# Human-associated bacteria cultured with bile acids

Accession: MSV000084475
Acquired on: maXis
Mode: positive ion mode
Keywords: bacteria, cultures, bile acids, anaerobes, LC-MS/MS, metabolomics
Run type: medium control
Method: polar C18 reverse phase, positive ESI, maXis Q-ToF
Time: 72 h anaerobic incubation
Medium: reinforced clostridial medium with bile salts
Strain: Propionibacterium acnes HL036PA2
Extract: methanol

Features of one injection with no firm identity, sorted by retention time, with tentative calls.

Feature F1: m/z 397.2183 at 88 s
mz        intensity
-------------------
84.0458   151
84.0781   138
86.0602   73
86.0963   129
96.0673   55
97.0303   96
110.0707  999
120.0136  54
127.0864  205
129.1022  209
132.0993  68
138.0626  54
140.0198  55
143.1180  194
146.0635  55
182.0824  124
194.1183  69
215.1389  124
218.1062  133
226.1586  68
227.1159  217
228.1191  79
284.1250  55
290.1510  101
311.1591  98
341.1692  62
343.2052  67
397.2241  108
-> Tentative composition C17H29N6O5+. A better scan would help confirm this.
Annotated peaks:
397.2241 = precursor
311.1591 = C15H23N2O5+
290.1510 = C15H20N3O3+
284.1250 = C12H18N3O5+
227.1159 = C11H17NO4+•
218.1062 = C12H14N2O2+•
215.1389 = C10H19N2O3+
194.1183 = C11H16NO2+
143.1180 = C7H15N2O+
127.0864 = C6H11N2O+
110.0707 = C5H8N3+
86.0963 = C5H12N+
86.0602 = C4H8NO+

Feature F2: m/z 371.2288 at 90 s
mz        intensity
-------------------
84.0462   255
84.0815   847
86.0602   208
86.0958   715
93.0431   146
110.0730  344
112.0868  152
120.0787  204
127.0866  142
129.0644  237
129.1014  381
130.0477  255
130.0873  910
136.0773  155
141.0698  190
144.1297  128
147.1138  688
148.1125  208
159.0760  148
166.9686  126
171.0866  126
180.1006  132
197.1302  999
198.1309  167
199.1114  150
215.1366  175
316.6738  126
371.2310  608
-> Ion formula C17H31N4O5+; adduct and structure open. A better scan would help confirm this.
Annotated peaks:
371.2310 = precursor
199.1114 = C14H15O+
180.1006 = C8H12N4O+•
171.0866 = C6H11N4O2+
159.0760 = C6H11N2O3+
148.1125 = C10H14N+
147.1138 = C6H15N2O2+
141.0698 = C11H9+
127.0866 = C6H11N2O+
112.0868 = C5H10N3+
86.0958 = C5H12N+
86.0602 = C4H8NO+
84.0815 = C5H10N+

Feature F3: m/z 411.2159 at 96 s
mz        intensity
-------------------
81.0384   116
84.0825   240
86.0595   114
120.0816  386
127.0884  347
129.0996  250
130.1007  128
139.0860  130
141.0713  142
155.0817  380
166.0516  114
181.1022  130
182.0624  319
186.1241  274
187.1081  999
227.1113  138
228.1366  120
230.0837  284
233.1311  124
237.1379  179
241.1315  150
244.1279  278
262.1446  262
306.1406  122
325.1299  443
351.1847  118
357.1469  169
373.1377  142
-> Small ions: 120.0816 C8H10N+, 86.0595 C4H8NO+. Possible markers: 120.0816 (phenylalanine immonium). No confident formula. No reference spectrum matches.

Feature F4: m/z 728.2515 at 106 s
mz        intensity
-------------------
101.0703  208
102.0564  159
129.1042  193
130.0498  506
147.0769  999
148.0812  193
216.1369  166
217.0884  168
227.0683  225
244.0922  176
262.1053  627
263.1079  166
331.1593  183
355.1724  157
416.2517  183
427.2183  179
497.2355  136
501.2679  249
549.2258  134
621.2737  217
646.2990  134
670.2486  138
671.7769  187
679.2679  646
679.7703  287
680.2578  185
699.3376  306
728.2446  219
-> Small ions: 130.0498 C5H8NO3+, 101.0703 C4H9N2O+. No confident formula. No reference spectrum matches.

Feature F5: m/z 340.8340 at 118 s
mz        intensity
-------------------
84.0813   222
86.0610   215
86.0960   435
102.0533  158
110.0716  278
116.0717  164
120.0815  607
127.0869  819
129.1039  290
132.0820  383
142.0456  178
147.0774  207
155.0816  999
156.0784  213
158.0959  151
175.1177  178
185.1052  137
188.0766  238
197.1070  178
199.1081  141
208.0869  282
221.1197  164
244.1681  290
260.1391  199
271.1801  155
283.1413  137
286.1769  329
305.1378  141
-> Small ions: 127.0869 C6H11N2O+, 120.0815 C8H10N+, 86.0960 C5H12N+, 84.0813 C5H10N+. Possible markers: 120.0815 (phenylalanine immonium), 86.0960 (leucine or isoleucine immonium), 84.0813 (lysine or pipecolate immonium). No confident formula. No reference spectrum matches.

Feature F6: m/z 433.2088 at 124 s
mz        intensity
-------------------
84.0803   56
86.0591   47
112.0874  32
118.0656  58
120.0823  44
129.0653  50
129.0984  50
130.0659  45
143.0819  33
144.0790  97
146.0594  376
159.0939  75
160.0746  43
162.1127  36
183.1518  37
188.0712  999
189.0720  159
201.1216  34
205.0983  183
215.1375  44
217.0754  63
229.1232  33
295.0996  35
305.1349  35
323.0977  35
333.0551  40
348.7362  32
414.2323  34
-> C21H29N4O6+; most likely C21H28N4O6 as [M+H]+. No structure assigned.
Annotated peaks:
217.0754 = C15H9N2+
205.0983 = C11H13N2O2+
188.0712 = C11H10NO2+
146.0594 = C9H8NO+
130.0659 = C9H8N+
129.0653 = C5H9N2O2+
118.0656 = C8H8N+
84.0803 = C5H10N+

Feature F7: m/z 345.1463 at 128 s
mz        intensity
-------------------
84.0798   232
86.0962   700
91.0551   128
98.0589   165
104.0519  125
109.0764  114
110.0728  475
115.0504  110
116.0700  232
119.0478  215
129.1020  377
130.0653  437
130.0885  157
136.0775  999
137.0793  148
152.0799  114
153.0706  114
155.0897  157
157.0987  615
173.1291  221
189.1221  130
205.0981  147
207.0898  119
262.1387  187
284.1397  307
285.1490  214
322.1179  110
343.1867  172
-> Tentative composition C18H21N2O5+. A better scan would help confirm this.

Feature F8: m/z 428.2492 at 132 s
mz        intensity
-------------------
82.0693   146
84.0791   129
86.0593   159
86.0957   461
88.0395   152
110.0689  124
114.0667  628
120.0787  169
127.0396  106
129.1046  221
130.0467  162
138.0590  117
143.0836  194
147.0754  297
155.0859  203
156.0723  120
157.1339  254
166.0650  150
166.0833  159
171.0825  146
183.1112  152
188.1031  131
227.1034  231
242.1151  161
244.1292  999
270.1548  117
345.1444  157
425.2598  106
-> C19H34N5O6+; most likely C19H33N5O6 as [M+H]+. No structure assigned. Likely class: Polypeptides. A better scan would help confirm this.
Annotated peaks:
270.1548 = C11H20N5O3+
244.1292 = C10H18N3O4+
242.1151 = C12H18O5+•
227.1034 = C10H15N2O4+
188.1031 = C7H14N3O3+
183.1112 = C7H13N5O+•
166.0650 = C12H8N+
157.1339 = C8H17N2O+
155.0859 = C12H11+
127.0396 = C6H7O3+
114.0667 = C4H8N3O+
88.0395 = C3H6NO2+
86.0957 = C5H12N+
86.0593 = C4H8NO+
Chance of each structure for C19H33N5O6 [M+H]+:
CCC(C)C(NC(=O)C(C)N)C(=O)N1CCCC1C(=O)NC(CCC(N)=O)C(=O)O (in silico): 11%
CC(C)CC(NC(=O)C(C)N)C(=O)N1CCCC1C(=O)NC(CCC(N)=O)C(=O)O (in silico): 7%
not listed: 82%

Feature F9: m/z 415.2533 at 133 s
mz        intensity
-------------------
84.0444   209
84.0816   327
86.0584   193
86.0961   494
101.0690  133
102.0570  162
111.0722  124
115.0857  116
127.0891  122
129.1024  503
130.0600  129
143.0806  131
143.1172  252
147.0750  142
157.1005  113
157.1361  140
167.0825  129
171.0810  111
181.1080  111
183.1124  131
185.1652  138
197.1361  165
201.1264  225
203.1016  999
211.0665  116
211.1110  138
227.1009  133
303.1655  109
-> Small ions: 157.1005 C12H13+, 143.0806 C6H11N2O2+, 115.0857 C5H11N2O+, 86.0961 C5H12N+, 84.0816 C5H10N+, 84.0444 C4H6NO+. Possible markers: 86.0961 (leucine or isoleucine immonium), 84.0816 (lysine or pipecolate immonium), 84.0444 (glutamate or glutamine fragment). No confident formula. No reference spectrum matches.

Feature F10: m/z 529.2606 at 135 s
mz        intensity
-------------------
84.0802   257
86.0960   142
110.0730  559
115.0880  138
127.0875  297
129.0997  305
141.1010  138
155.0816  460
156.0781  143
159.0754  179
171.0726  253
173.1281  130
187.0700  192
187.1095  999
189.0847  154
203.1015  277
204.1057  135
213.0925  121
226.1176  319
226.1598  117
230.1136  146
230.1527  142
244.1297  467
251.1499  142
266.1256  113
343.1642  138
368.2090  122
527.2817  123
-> Small ions: 127.0875 C6H11N2O+, 86.0960 C5H12N+, 84.0802 C5H10N+. Possible markers: 84.0802 (lysine or pipecolate immonium). No confident formula. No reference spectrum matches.

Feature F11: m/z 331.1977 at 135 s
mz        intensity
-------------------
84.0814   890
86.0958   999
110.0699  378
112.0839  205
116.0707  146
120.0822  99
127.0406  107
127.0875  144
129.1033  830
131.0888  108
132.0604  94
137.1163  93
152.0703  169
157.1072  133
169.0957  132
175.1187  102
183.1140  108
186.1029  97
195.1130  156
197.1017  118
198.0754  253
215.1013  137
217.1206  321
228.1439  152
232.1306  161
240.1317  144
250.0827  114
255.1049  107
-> Small ions: 127.0875 C6H11N2O+, 116.0707 C5H10NO2+, 86.0958 C5H12N+, 84.0814 C5H10N+. Possible markers: 86.0958 (leucine or isoleucine immonium), 84.0814 (lysine or pipecolate immonium). No confident formula. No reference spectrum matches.

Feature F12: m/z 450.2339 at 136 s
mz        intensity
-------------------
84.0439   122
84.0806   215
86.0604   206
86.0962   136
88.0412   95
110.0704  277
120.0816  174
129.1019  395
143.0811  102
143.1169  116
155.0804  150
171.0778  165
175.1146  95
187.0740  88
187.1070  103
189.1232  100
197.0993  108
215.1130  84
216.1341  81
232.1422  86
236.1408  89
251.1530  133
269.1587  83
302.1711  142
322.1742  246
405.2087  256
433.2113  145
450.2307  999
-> Tentative composition C19H33N5NaO6+. This ion alone may not settle the call.
Annotated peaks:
450.2307 = precursor
405.2087 = C18H30N4NaO5+
269.1587 = C10H22N4NaO3+
236.1408 = C15H19NNa+
232.1422 = C11H19N3NaO+
216.1341 = C9H18N3O3+
215.1130 = C8H15N4O3+
189.1232 = C8H17N2O3+
187.1070 = C8H15N2O3+
171.0778 = C10H12NaO+
155.0804 = C5H9N5O+•
143.0811 = C6H11N2O2+
120.0816 = C8H10N+
86.0962 = C5H12N+
86.0604 = C4H8NO+
84.0806 = C5H10N+
84.0439 = C4H6NO+

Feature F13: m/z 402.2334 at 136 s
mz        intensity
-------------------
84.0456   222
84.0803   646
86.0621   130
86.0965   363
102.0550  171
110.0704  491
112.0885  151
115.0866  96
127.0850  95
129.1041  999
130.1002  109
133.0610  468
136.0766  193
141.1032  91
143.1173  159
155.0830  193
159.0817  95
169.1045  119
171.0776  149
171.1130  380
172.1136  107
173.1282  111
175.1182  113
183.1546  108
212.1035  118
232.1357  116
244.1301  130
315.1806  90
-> C17H32N5O6+; most likely C17H31N5O6 as [M+H]+. No structure assigned.
Annotated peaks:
244.1301 = C10H18N3O4+
212.1035 = C9H14N3O3+
175.1182 = C6H15N4O2+
173.1282 = C8H17N2O2+
171.1130 = C8H15N2O2+
143.1173 = C7H15N2O+
141.1032 = C7H13N2O+
136.0766 = C8H10NO+
133.0610 = C4H9N2O3+
115.0866 = C5H11N2O+
110.0704 = C5H8N3+
102.0550 = C4H8NO2+
86.0965 = C5H12N+
84.0803 = C5H10N+

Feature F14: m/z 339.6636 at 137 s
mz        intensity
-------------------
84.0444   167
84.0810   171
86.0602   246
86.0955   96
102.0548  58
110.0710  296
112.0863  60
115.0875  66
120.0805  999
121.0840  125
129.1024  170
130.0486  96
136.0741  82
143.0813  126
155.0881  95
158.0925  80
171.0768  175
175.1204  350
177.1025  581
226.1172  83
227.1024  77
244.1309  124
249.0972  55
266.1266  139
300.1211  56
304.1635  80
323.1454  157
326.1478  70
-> Small ions: 120.0805 C8H10N+, 115.0875 C5H11N2O+, 112.0863 C5H10N3+, 110.0710 C5H8N3+, 102.0548 C4H8NO2+, 86.0955 C5H12N+, 86.0602 C4H8NO+, 84.0810 C5H10N+, 84.0444 C4H6NO+. Possible markers: 120.0805 (phenylalanine immonium), 110.0710 (histidine immonium), 84.0810 (lysine or pipecolate immonium). No confident formula. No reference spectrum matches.

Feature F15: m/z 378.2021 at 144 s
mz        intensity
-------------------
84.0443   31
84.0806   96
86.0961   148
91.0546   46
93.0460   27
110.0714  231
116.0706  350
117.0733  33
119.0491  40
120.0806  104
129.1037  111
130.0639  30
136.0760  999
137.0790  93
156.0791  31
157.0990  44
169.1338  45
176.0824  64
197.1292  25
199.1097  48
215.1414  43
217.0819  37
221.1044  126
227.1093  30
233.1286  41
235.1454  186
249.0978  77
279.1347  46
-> Likely Tyr-Val-Pro, CC(C)C(NC(=O)C(N)Cc1ccc(O)cc1)C(=O)N1CCCC1C(=O)O or a close isomer (C19H27N3O5, [M+H]+). Likely class: Carboxylic acids and derivatives.
Annotated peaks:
279.1347 = C14H19N2O4+
235.1454 = C13H19N2O2+
233.1286 = C13H17N2O2+
221.1044 = C12H15NO3+•
176.0824 = C9H10N3O+
169.1338 = C9H17N2O+
136.0760 = C8H10NO+
120.0806 = C8H10N+
116.0706 = C5H10NO2+
110.0714 = C5H8N3+
91.0546 = C7H7+
86.0961 = C5H12N+
84.0806 = C5H10N+
Chance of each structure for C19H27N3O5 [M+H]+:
Tyr-Val-Pro, CC(C)C(NC(=O)C(N)Cc1ccc(O)cc1)C(=O)N1CCCC1C(=O)O: 72%
not listed: 28%

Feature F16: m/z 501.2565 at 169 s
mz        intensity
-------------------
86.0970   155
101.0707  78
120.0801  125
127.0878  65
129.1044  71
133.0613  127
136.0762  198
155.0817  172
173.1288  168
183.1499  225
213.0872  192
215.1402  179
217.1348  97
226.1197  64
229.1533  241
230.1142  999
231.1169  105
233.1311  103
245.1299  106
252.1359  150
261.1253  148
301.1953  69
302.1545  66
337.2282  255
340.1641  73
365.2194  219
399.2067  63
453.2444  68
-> Small ions: 136.0762 C8H10NO+, 120.0801 C8H10N+, 101.0707 C4H9N2O+, 86.0970 C5H12N+. Possible markers: 136.0762 (tyrosine immonium), 86.0970 (leucine or isoleucine immonium). No confident formula. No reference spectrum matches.

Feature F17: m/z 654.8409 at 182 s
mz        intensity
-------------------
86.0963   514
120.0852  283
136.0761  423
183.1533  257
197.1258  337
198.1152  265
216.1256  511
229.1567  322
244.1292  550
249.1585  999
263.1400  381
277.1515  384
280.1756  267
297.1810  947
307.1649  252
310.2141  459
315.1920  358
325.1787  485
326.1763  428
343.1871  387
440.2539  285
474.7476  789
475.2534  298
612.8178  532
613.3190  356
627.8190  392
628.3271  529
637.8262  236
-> Small ions: 136.0761 C8H10NO+, 86.0963 C5H12N+. Possible markers: 136.0761 (tyrosine immonium), 86.0963 (leucine or isoleucine immonium). No confident formula. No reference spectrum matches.

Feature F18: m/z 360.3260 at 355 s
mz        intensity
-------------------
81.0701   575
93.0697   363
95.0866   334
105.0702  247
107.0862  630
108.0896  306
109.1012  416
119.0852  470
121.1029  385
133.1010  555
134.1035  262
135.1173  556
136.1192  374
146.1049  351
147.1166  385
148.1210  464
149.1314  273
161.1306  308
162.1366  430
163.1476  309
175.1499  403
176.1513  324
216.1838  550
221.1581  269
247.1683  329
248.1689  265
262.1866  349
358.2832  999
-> Tentative composition C24H42NO+. A better scan would help confirm this. Much of the strong signal is not assigned to this ion.

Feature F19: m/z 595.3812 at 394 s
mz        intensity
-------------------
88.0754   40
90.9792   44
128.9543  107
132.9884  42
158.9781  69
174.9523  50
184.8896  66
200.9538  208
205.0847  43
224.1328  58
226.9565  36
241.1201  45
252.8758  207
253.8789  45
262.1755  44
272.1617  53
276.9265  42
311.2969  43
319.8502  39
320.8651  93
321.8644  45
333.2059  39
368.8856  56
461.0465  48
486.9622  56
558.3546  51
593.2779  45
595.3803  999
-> Small ions: 88.0754 C4H10NO+. No confident formula. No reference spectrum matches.

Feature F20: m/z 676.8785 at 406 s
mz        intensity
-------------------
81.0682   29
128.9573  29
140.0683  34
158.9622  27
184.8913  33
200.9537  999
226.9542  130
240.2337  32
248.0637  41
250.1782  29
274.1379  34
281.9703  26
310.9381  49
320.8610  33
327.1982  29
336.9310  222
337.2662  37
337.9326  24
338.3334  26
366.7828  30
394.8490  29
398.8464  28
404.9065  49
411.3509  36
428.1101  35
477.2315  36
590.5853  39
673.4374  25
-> Likely inorganic or metal-containing ion.

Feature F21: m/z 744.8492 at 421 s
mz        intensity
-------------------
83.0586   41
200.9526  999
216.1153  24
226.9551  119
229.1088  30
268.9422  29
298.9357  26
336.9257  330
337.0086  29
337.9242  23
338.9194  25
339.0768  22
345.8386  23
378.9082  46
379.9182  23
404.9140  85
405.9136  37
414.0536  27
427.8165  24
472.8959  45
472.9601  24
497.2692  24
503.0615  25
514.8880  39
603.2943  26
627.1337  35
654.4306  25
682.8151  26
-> Probably not a sample metabolite as such: salt cluster ion, C8H13O22PNa11+.
